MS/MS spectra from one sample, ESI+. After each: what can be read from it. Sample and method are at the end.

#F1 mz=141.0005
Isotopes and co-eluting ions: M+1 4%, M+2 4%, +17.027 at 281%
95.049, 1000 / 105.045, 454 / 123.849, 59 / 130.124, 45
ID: The ion is C6H5O2S+. A better scan would help confirm this. Much of the strong signal is not assigned to this ion. Observed at 0.3 min. CE 30.

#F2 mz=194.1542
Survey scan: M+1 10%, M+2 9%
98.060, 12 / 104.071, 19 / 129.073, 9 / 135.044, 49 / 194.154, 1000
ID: The ion is C12H20NO+. This ion alone may not settle the call. Observed at 0.3 min. CE 30.

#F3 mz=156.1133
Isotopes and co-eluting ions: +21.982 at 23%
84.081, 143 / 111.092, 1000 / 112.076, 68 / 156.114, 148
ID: Ion C7H14N3O+, likely [M+H]+ of C7H13N3O; structure open. Observed at 0.3 min. CE 30.
Peak assignments: m/z 156.114 C7H14N3O+ precursor; m/z 112.076 C6H10NO+ (loss of CH4N2); m/z 111.092 C6H11N2+ (loss of CH3NO); m/z 84.081 C5H10N+ (loss of C2H4N2O)

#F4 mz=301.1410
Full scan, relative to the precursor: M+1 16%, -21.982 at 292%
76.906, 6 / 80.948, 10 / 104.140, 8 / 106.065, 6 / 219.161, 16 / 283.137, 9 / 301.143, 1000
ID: The ion is C16H22NaO4+. This ion alone may not settle the call. Observed at 0.3 min. CE 30.

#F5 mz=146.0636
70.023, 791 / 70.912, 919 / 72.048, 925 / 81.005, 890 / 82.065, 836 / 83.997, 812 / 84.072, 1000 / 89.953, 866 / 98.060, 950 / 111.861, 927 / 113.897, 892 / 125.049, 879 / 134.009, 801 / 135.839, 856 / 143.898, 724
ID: The ion is C6H12NOS+. A better scan would help confirm this. Much of the strong signal is not assigned to this ion. Observed at 0.3 min. CE 30.

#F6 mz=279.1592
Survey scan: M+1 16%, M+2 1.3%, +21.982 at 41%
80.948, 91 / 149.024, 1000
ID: [M+H]+ of C16H22O4; a weak lead is Dibutyl phthalate, CCCCOC(=O)c1ccccc1C(=O)OCCCC or something close to it. Observed at 0.3 min. CE 30.
Peak assignments: m/z 149.024 C8H5O3+
Structure candidates for C16H22O4 [M+H]+, most likely first: Dibutyl phthalate, CCCCOC(=O)c1ccccc1C(=O)OCCCC 47%; Diisobutyl phthalate, CC(C)COC(=O)c1ccccc1C(=O)OCC(C)C 7%; Octyl hydrogen phthalate, CCCCCCCCOC(=O)c1ccccc1C(=O)O 5%; something else 41%

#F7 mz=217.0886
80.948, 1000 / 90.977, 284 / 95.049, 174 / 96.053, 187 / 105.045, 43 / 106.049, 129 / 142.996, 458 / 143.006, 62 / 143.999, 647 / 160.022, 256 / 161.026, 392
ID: Neutral losses: C4H8 to 161.026. Fragments with one fitting formula: 95.049 C6H7O+. No confident formula. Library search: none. Observed at 0.3 min. CE 30.

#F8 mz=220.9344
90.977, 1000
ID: Likely inorganic or metal-containing ion. Observed at 0.3 min. CE 30.

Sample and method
Organism or sample type: Arabidopsis thaliana
Mass spectrometer: Thermo Q Exactive HF hybrid Orbitrap
Run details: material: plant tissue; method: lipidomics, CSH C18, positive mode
Data set: Arabidopsis Nit1 knockout metabolomics
Accession: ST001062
